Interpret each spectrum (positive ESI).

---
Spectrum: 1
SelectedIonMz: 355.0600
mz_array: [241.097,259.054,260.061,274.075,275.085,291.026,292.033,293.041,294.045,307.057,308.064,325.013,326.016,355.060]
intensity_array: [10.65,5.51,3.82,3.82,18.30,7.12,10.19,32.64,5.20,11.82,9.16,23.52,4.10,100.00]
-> Ion C15H19N2O2S3+, likely [M+H]+ of C15H18N2O2S3; structure open. Estimated probability 0.75. tR 489 s.
Annotated peaks: m/z 259.054 C13H11N2O2S+ loss of C2H8S2; m/z 275.085 C14H15N2O2S+ loss of CH4S2; m/z 293.041 C13H13N2O2S2+ loss of C2H6S; m/z 307.057 C14H15N2O2S2+ loss of CH4S; m/z 325.013 C13H13N2O2S3+ loss of C2H6; m/z 355.060 C15H19N2O2S3+ (precursor)

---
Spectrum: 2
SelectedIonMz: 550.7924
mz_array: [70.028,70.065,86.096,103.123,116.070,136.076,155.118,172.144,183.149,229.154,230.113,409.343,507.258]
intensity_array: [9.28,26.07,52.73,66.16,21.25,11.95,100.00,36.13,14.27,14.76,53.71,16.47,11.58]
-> Low-mass fragments fit 116.070 C5H10NO2+, 103.123 C5H15N2+, 86.096 C5H12N+, 70.065 C4H8N+, 70.028 C3H4NO+. tR 551 s.

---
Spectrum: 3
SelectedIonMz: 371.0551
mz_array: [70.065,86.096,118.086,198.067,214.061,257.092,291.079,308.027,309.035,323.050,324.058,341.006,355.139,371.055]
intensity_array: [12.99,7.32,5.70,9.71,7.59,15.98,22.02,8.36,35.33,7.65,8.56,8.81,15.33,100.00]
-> Neutral losses: CH4S to 323.050. Low-mass fragments fit 118.086 C5H12NO2+, 86.096 C5H12N+, 70.065 C4H8N+. tR 407 s.

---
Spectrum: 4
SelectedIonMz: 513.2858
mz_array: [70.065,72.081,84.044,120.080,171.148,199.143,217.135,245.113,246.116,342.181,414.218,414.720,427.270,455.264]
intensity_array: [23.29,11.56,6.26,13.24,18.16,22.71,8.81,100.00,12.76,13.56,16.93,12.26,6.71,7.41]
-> Low-mass fragments fit 72.081 C4H10N+, 70.065 C4H8N+. tR 647 s.

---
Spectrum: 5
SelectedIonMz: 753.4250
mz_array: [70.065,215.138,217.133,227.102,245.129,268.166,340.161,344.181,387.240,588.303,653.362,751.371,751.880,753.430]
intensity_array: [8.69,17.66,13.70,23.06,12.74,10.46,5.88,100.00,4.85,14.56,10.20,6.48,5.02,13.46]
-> Low-mass fragments fit 70.065 C4H8N+. tR 340 s.

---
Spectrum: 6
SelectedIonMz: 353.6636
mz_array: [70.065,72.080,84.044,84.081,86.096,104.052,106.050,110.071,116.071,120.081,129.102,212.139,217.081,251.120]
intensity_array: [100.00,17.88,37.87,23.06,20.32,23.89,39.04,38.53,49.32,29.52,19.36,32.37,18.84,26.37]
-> Low-mass fragments fit 120.081 C8H10N+, 116.071 C5H10NO2+, 106.050 C3H8NO3+, 86.096 C5H12N+, 84.081 C5H10N+, 72.080 C4H10N+, 70.065 C4H8N+. tR 228 s.

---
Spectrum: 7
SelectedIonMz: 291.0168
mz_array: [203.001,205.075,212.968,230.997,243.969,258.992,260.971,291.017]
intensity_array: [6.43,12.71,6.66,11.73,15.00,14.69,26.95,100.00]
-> Neutral losses: CH4O to 258.992, C2H4O2 to 230.997. Formula candidates: C10H11O8S+ (86% of fragment height). tR 578 s.

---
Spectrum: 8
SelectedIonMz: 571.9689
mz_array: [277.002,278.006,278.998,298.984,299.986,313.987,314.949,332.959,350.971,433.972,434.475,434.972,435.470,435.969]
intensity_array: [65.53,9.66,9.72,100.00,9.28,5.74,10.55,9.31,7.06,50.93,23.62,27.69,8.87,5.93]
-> Reads as inorganic or metal-containing ion. Estimated probability 0.80. tR 591 s.

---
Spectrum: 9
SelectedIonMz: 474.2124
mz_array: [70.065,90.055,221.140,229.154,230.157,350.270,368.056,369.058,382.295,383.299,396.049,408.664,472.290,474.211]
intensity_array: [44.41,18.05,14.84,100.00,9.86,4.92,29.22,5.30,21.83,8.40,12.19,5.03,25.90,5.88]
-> Low-mass fragments fit 90.055 C3H8NO2+, 70.065 C4H8N+. tR 570 s.

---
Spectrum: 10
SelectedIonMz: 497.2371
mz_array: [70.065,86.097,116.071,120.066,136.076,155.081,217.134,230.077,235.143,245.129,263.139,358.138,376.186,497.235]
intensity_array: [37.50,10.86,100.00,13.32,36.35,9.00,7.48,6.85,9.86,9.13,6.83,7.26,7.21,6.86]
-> Low-mass fragments fit 116.071 C5H10NO2+, 86.097 C5H12N+, 70.065 C4H8N+. tR 363 s.

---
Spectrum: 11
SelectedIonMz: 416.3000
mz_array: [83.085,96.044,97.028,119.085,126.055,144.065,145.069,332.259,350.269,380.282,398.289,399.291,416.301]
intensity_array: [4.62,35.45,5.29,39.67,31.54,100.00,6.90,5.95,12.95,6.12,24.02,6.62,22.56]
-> Tentative composition C22H42NO6+. Estimated probability 0.70. tR 587 s.
Annotated peaks: m/z 83.085 C6H11+; m/z 96.044 C5H6NO+; m/z 97.028 C5H5O2+; m/z 119.085 C9H11+; m/z 126.055 C6H8NO2+; m/z 144.065 C6H10NO3+; m/z 332.259 C21H34NO2+ loss of CH8O4; m/z 350.269 C21H36NO3+ loss of CH6O3; m/z 380.282 C22H38NO4+ loss of 2 H2O; m/z 398.289 C22H40NO5+ loss of H2O; m/z 416.301 C22H42NO6+ (precursor)

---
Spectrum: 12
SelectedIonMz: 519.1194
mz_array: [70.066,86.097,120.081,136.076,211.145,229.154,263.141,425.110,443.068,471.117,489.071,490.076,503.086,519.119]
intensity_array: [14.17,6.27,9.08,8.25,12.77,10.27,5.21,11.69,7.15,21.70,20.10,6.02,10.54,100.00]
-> Neutral losses: CH4S to 471.117. Low-mass fragments fit 120.081 C8H10N+, 86.097 C5H12N+, 70.066 C4H8N+. tR 451 s.

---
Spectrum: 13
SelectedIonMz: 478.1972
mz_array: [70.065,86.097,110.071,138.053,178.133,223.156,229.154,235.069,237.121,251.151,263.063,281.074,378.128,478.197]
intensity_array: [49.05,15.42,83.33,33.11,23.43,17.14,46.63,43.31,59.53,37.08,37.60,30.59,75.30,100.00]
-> Ion C20H30N4NaO8+, likely [M+Na]+ of C20H30N4O8; structure open. What was isolated is the M+1 isotope of that ion. Estimated probability 0.84. tR 186 s.

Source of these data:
Source: Burkholderia
MS platform: impact
Strain: Burkholderia cenocepacia J2315
Extract: solid-phase extraction
Time: 24 h
Medium: LB
Data set: Burkholderia trimethoprim LB
